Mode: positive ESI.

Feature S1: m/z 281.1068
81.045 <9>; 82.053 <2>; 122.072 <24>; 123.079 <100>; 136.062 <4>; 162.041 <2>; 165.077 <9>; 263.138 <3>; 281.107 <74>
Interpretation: [M+H]+ of C12H16N4O2S; best candidate, uncertain: Cc1ncc(Cn2c(C)c(CCO)sc2=O)c(N)n1. Confidence 0.66. Collision energy 27.5.
Candidates for C12H16N4O2S [M+H]+, with the chance of each: Cc1ncc(Cn2c(C)c(CCO)sc2=O)c(N)n1 66%; other 34%
Peak formulas, by exact mass: m/z 81.045 C4H5N2+; m/z 122.072 C6H8N3+; m/z 123.079 C6H9N3+•; m/z 165.077 C7H9N4O+; m/z 281.107 C12H17N4O2S+ (precursor)

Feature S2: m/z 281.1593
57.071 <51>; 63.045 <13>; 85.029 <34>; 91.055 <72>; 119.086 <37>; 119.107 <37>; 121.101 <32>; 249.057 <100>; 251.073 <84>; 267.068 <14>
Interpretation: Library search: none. No formula scored well. Neutral losses: C6H10O5 to 119.107. Low-mass fragments fit 119.107 C6H15O2+, 119.086 C9H11+, 91.055 C7H7+, 85.029 C4H5O2+. Commonly read as 91.055 (benzyl or tropylium), though other structures fit. Collision energy 27.5.

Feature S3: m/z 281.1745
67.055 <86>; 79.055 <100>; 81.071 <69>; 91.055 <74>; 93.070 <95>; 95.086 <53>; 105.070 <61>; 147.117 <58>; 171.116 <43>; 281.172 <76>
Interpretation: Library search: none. No formula scored well. Low-mass fragments fit 147.117 C11H15+, 105.070 C8H9+, 95.086 C7H11+, 93.070 C7H9+, 91.055 C7H7+. Commonly read as 91.055 (benzyl or tropylium), though other structures fit. Collision energy 27.5.

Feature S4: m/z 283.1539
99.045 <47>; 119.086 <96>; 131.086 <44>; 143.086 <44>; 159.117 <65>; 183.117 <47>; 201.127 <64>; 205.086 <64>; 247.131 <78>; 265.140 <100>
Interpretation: Likely formula C15H22O5 ([M+H]+, ion C15H23O5+). Confidence 1.00. Collision energy 27.5.
Candidates for C15H22O5 [M+H]+, with the chance of each: artemisinin, CC1CCC2C(C)C(=O)OC3OC4(C)CCC1C32OO4 27%; CC(C)(O)C1=CCC23COC(C2)C(O)(C(=O)O)CCC13 5%; CC1CCC2C(C)C(=O)OC23C2OOC(C)(CCC13)O2 4%; Cynaratriol, C=C1CCC2C(OC(=O)C2(O)CO)C2C1CC(O)C2C 4%; other 60%
Peak formulas, by exact mass: m/z 99.045 C5H7O2+; m/z 119.086 C9H11+; m/z 131.086 C10H11+; m/z 143.086 C11H11+; m/z 159.117 C12H15+; m/z 183.117 C14H15+; m/z 201.127 C14H17O+; m/z 205.086 C12H13O3+

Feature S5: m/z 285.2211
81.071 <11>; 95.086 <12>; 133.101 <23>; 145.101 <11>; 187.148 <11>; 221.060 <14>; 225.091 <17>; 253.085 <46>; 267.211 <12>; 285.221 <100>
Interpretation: Ion formula C20H29O+; adduct and structure open. Confidence 1.00. Collision energy 27.5.
Peak formulas, by exact mass: m/z 81.071 C6H9+; m/z 95.086 C7H11+; m/z 133.101 C10H13+; m/z 145.101 C11H13+; m/z 187.148 C14H19+; m/z 267.211 C20H27+; m/z 285.221 C20H29O+ (precursor)

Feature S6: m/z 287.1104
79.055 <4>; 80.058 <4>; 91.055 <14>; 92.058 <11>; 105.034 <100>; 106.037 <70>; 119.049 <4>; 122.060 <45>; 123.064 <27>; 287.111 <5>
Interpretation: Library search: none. No formula scored well. Low-mass fragments fit 122.060 C7H8NO+, 91.055 C7H7+. Collision energy 27.5.

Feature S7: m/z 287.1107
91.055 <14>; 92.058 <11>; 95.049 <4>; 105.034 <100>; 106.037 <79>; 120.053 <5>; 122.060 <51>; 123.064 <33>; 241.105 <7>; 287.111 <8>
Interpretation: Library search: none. No formula scored well. Low-mass fragments fit 122.060 C7H8NO+, 91.055 C7H7+. Collision energy 27.5.

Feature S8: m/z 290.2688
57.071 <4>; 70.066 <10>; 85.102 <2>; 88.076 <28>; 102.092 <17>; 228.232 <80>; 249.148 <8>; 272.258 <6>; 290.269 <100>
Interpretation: Tentatively 2-[decyl-[2-(2-hydroxyethoxy)ethyl]amino]ethanol, CCCCCCCCCCN(CCO)CCOCCO or a related isomer (C16H35NO3, [M+H]+). Confidence 0.69. Collision energy 27.5.
Candidates for C16H35NO3 [M+H]+, with the chance of each: 2-[decyl-[2-(2-hydroxyethoxy)ethyl]amino]ethanol, CCCCCCCCCCN(CCO)CCOCCO 69%; other 31%
Peak formulas, by exact mass: m/z 57.071 C4H9+; m/z 70.066 C4H8N+; m/z 88.076 C4H10NO+; m/z 102.092 C5H12NO+; m/z 228.232 C14H30NO+; m/z 272.258 C16H34NO2+; m/z 290.269 C16H36NO3+ (precursor)

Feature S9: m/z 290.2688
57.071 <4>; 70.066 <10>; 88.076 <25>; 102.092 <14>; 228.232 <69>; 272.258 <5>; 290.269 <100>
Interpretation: Likely formula C16H35NO3 ([M+H]+, ion C16H36NO3+). Confidence 0.79. Collision energy 27.5.
Candidates for C16H35NO3 [M+H]+, with the chance of each: N,N-bis(2-hydroxyethyl)dodecan-1-amine oxide, CCCCCCCCCCCC[N+]([O-])(CCO)CCO 23%; 2-[decyl-[2-(2-hydroxyethoxy)ethyl]amino]ethanol, CCCCCCCCCCN(CCO)CCOCCO 21%; 1-[bis(2-hydroxyethyl)amino]dodecan-2-ol, CCCCCCCCCCC(O)CN(CCO)CCO 5%; other 51%
Peak formulas, by exact mass: m/z 57.071 C4H9+; m/z 70.066 C4H8N+; m/z 88.076 C4H10NO+; m/z 102.092 C5H12NO+; m/z 228.232 C14H30NO+; m/z 272.258 C16H34NO2+; m/z 290.269 C16H36NO3+ (precursor)

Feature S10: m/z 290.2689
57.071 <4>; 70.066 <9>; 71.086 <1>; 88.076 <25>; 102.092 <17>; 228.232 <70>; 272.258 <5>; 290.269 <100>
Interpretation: Tentatively 2-[decyl-[2-(2-hydroxyethoxy)ethyl]amino]ethanol, CCCCCCCCCCN(CCO)CCOCCO or a related isomer (C16H35NO3, [M+H]+). Confidence 0.69. Collision energy 27.5.
Candidates for C16H35NO3 [M+H]+, with the chance of each: 2-[decyl-[2-(2-hydroxyethoxy)ethyl]amino]ethanol, CCCCCCCCCCN(CCO)CCOCCO 69%; other 31%
Peak formulas, by exact mass: m/z 57.071 C4H9+; m/z 70.066 C4H8N+; m/z 88.076 C4H10NO+; m/z 102.092 C5H12NO+; m/z 228.232 C14H30NO+; m/z 272.258 C16H34NO2+; m/z 290.269 C16H36NO3+ (precursor)

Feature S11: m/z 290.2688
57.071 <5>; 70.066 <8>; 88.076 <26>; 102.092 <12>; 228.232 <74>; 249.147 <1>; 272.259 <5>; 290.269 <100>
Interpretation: Tentatively 2-[decyl-[2-(2-hydroxyethoxy)ethyl]amino]ethanol, CCCCCCCCCCN(CCO)CCOCCO or a related isomer (C16H35NO3, [M+H]+). Confidence 0.69. Collision energy 27.5.
Candidates for C16H35NO3 [M+H]+, with the chance of each: 2-[decyl-[2-(2-hydroxyethoxy)ethyl]amino]ethanol, CCCCCCCCCCN(CCO)CCOCCO 69%; other 31%
Peak formulas, by exact mass: m/z 70.066 C4H8N+; m/z 88.076 C4H10NO+; m/z 102.092 C5H12NO+; m/z 228.232 C14H30NO+; m/z 272.259 C16H34NO2+; m/z 290.269 C16H36NO3+ (precursor)

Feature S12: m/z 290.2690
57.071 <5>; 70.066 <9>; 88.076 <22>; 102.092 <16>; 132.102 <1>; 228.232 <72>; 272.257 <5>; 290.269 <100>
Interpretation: Likely formula C16H35NO3 ([M+H]+, ion C16H36NO3+). Confidence 0.79. Collision energy 27.5.
Candidates for C16H35NO3 [M+H]+, with the chance of each: N,N-bis(2-hydroxyethyl)dodecan-1-amine oxide, CCCCCCCCCCCC[N+]([O-])(CCO)CCO 23%; 2-[decyl-[2-(2-hydroxyethoxy)ethyl]amino]ethanol, CCCCCCCCCCN(CCO)CCOCCO 21%; 1-[bis(2-hydroxyethyl)amino]dodecan-2-ol, CCCCCCCCCCC(O)CN(CCO)CCO 5%; other 51%
Peak formulas, by exact mass: m/z 57.071 C4H9+; m/z 70.066 C4H8N+; m/z 88.076 C4H10NO+; m/z 102.092 C5H12NO+; m/z 228.232 C14H30NO+; m/z 290.269 C16H36NO3+ (precursor)

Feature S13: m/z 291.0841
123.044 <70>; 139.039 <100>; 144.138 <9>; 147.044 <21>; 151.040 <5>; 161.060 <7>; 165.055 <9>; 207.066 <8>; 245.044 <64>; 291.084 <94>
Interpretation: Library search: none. No formula scored well. Low-mass fragments fit 139.039 C7H7O3+, 123.044 C7H7O2+. Collision energy 27.5.

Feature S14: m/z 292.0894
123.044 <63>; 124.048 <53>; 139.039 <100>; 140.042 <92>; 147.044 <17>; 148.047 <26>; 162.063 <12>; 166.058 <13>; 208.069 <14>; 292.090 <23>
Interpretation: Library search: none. No formula scored well. Low-mass fragments fit 139.039 C7H7O3+, 123.044 C7H7O2+. Collision energy 27.5.

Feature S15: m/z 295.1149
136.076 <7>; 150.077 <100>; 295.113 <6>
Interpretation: Ion formula probably C11H15N6O4+. Confidence 0.56. Collision energy 27.5.
Candidates for C11H14N6O4 [M+H]+, with the chance of each: CNc1ncnc2c1ncn2C1OC(C(=O)O)C(N)C1O 17%; CC(O)C(NC(=O)N(C)c1ncnc2nc[nH]c12)C(=O)O 4%; other 79%
Peak formulas, by exact mass: m/z 136.076 C8H10NO+; m/z 150.077 C6H8N5+; m/z 295.113 C11H15N6O4+ (precursor)

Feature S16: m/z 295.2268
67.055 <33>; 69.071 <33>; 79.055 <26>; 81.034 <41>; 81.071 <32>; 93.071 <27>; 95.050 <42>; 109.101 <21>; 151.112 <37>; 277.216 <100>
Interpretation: Tentatively the lipid FA 18:3;O (C18H30O3, [M+H]+). Confidence 0.55. Collision energy 27.5.
Peak formulas, by exact mass: m/z 67.055 C5H7+; m/z 69.071 C5H9+; m/z 79.055 C6H7+; m/z 81.034 C5H5O+; m/z 81.071 C6H9+; m/z 93.071 C7H9+; m/z 95.050 C6H7O+; m/z 109.101 C8H13+; m/z 151.112 C10H15O+; m/z 277.216 C18H29O2+

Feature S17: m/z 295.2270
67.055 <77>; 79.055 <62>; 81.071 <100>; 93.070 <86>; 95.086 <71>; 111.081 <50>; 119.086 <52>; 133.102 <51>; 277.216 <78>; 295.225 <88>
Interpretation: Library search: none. No formula scored well. Neutral losses: H2O to 277.216. Low-mass fragments fit 133.102 C10H13+, 119.086 C9H11+, 111.081 C7H11O+, 95.086 C7H11+, 93.070 C7H9+. Collision energy 27.5.

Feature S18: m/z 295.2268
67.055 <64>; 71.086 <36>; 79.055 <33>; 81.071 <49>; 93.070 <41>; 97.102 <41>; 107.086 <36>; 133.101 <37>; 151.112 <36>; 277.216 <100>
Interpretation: Tentatively the lipid FA 18:3;O (C18H30O3, [M+H]+). Confidence 0.54. Collision energy 27.5.
Peak formulas, by exact mass: m/z 67.055 C5H7+; m/z 71.086 C5H11+; m/z 79.055 C6H7+; m/z 81.071 C6H9+; m/z 93.070 C7H9+; m/z 97.102 C7H13+; m/z 107.086 C8H11+; m/z 133.101 C10H13+; m/z 151.112 C10H15O+; m/z 277.216 C18H29O2+

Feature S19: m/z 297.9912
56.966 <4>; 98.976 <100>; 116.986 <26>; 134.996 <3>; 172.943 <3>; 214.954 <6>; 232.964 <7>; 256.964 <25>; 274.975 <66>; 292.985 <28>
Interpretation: Reads as inorganic or metal-containing ion. Confidence 0.80. Collision energy 27.5.

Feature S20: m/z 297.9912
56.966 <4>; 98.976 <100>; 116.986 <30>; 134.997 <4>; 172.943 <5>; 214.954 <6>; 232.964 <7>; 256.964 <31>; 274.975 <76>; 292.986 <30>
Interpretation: Reads as inorganic or metal-containing ion. Confidence 0.80. Collision energy 27.5.

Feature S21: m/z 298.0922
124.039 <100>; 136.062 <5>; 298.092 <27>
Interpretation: Likely formula C13H15NO7 ([M+H]+, ion C13H16NO7+). Confidence 0.72. Collision energy 27.5.
Peak formulas, by exact mass: m/z 124.039 C6H6NO2+; m/z 298.092 C13H16NO7+ (precursor)

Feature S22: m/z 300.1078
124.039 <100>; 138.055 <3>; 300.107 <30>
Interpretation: Likely formula C13H17NO7 ([M+H]+, ion C13H18NO7+). Confidence 0.78. Collision energy 27.5.
Peak formulas, by exact mass: m/z 124.039 C6H6NO2+; m/z 300.107 C13H18NO7+ (precursor)

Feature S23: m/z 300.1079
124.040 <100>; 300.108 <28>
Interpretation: Likely formula C13H17NO7 ([M+H]+, ion C13H18NO7+). Confidence 0.79. Collision energy 27.5.
Candidates for C13H17NO7 [M+H]+, with the chance of each: COC1C(O)C(O)C(O)C(O)C1OC(=O)c1cccnc1 15%; CC(=O)OC1C(C)OC2OC(C)(C#N)OC2C1OC(C)=O 3%; other 82%
Peak formulas, by exact mass: m/z 124.040 C6H6NO2+; m/z 300.108 C13H18NO7+ (precursor)

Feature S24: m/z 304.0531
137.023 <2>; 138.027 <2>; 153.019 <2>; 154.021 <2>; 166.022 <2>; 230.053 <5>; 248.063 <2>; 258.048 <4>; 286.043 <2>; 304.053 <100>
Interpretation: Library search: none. No formula scored well. Neutral losses: H2O to 286.043, CH2O2 to 258.048, C2H2O3 to 230.053. Low-mass fragments fit 137.023 C7H5O3+. Collision energy 27.5.

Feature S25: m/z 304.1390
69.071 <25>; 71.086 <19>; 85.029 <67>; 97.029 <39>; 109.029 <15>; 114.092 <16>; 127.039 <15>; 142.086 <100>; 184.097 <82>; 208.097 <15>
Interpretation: Likely formula C13H21NO7 ([M+H]+, ion C13H22NO7+). Confidence 0.81. Collision energy 27.5.
Peak formulas, by exact mass: m/z 69.071 C5H9+; m/z 71.086 C5H11+; m/z 85.029 C4H5O2+; m/z 97.029 C5H5O2+; m/z 109.029 C6H5O2+; m/z 114.092 C6H12NO+; m/z 127.039 C6H7O3+; m/z 142.086 C7H12NO2+; m/z 184.097 C9H14NO3+; m/z 208.097 C11H14NO3+

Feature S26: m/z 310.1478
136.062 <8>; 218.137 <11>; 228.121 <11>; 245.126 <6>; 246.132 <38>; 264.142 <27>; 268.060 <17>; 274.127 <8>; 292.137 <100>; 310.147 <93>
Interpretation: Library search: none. Formula candidates: C16H24NO3S+, score 0.68. Top candidate: [M+H]+ of C16H23NO3S. If C16H24NO3S+: peaks explained: 292.137 C16H22NO2S+, 274.127 C16H20NOS+, 264.142 C15H22NOS+, 246.132 C15H20NS+. Neutral losses: H2O to 292.137, CH2O2 to 264.142, CH2O2 + H2O to 246.132. Collision energy 27.5.

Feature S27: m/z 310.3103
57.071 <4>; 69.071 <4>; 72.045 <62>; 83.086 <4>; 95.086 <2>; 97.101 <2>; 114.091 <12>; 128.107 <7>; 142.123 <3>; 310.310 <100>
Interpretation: Probably FA 18:1 amide of dimethylamine, C20H39NO, as [M+H]+. Confidence 0.76. Collision energy 27.5.
Peak formulas, by exact mass: m/z 57.071 C4H9+; m/z 69.071 C5H9+; m/z 72.045 C3H6NO+; m/z 83.086 C6H11+; m/z 95.086 C7H11+; m/z 114.091 C6H12NO+; m/z 128.107 C7H14NO+; m/z 142.123 C8H16NO+; m/z 310.310 C20H40NO+ (precursor)

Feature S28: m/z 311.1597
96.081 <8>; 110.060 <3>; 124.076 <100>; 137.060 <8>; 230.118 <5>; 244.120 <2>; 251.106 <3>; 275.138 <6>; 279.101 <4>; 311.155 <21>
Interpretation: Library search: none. Formula candidates: C15H23N2O5+, score 0.87. Top candidate: [M+H]+ of C15H22N2O5. If C15H23N2O5+: fragment formulas: 275.138 C15H19N2O3+, 230.118 C14H16NO2+, 137.060 C8H9O2+, 124.076 C7H10NO+, 96.081 C6H10N+. Collision energy 27.5.

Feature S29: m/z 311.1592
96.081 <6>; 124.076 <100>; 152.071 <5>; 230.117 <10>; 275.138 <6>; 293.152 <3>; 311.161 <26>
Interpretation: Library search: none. No formula scored well. Low-mass fragments fit 124.076 C7H10NO+, 96.081 C6H10N+. Collision energy 27.5.

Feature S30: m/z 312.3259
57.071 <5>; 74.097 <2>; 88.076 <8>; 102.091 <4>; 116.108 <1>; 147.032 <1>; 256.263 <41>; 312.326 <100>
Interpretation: Likely formula C20H41NO ([M+H]+, ion C20H42NO+). Confidence 0.97. Collision energy 27.5.
Candidates for C20H41NO [M+H]+, with the chance of each: Palmitamide, N-isobutyl-, CCCCCCCCCCCCCCCC(=O)NCC(C)C 9%; N-butylhexadecanamide, CCCCCCCCCCCCCCCC(=O)NCCCC 8%; other 83%
Peak formulas, by exact mass: m/z 57.071 C4H9+; m/z 74.097 C4H12N+; m/z 88.076 C4H10NO+; m/z 102.091 C5H12NO+; m/z 256.263 C16H34NO+; m/z 312.326 C20H42NO+ (precursor)

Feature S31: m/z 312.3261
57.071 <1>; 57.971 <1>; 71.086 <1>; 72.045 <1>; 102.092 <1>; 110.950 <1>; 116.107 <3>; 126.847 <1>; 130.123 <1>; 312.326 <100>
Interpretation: Tentatively N,N-dimethyloctadecanamide, CCCCCCCCCCCCCCCCCC(=O)N(C)C or a related isomer (C20H41NO, [M+H]+). Class: Fatty Acyls. Confidence 0.69. Collision energy 27.5.
Candidates for C20H41NO [M+H]+, with the chance of each: N,N-dimethyloctadecanamide, CCCCCCCCCCCCCCCCCC(=O)N(C)C 69%; other 31%
Peak formulas, by exact mass: m/z 57.071 C4H9+; m/z 71.086 C5H11+; m/z 72.045 C3H6NO+; m/z 102.092 C5H12NO+; m/z 116.107 C6H14NO+; m/z 130.123 C7H16NO+; m/z 312.326 C20H42NO+ (precursor)

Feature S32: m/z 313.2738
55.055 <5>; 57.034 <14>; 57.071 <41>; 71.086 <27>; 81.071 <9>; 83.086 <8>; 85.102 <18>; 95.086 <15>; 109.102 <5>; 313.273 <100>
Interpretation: Probably MG 16:0, C19H38O4, as [M+H-H2O]+. Confidence 0.84. Collision energy 27.5.
Peak formulas, by exact mass: m/z 55.055 C4H7+; m/z 57.034 C3H5O+; m/z 57.071 C4H9+; m/z 71.086 C5H11+; m/z 81.071 C6H9+; m/z 83.086 C6H11+; m/z 85.102 C6H13+; m/z 95.086 C7H11+; m/z 109.102 C8H13+; m/z 313.273 C19H37O3+ (precursor)

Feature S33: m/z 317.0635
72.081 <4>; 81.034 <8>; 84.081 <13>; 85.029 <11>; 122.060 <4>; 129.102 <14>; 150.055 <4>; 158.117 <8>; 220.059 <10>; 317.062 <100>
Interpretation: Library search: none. No formula scored well. Low-mass fragments fit 129.102 C6H13N2O+, 122.060 C7H8NO+, 85.029 C4H5O2+, 81.034 C5H5O+. Collision energy 27.5.

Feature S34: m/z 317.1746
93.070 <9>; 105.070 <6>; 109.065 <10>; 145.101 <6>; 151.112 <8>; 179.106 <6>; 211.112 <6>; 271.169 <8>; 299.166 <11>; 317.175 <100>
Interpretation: Likely formula C19H24O4 ([M+H]+, ion C19H25O4+). Confidence 0.72. Collision energy 27.5.
Peak formulas, by exact mass: m/z 93.070 C7H9+; m/z 105.070 C8H9+; m/z 109.065 C7H9O+; m/z 145.101 C11H13+; m/z 151.112 C10H15O+; m/z 179.106 C11H15O2+; m/z 211.112 C15H15O+; m/z 271.169 C18H23O2+; m/z 317.175 C19H25O4+ (precursor)

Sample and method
Study organism: Taxus wallichiana var. chinensis
Acquired on: Q Exactive
Title: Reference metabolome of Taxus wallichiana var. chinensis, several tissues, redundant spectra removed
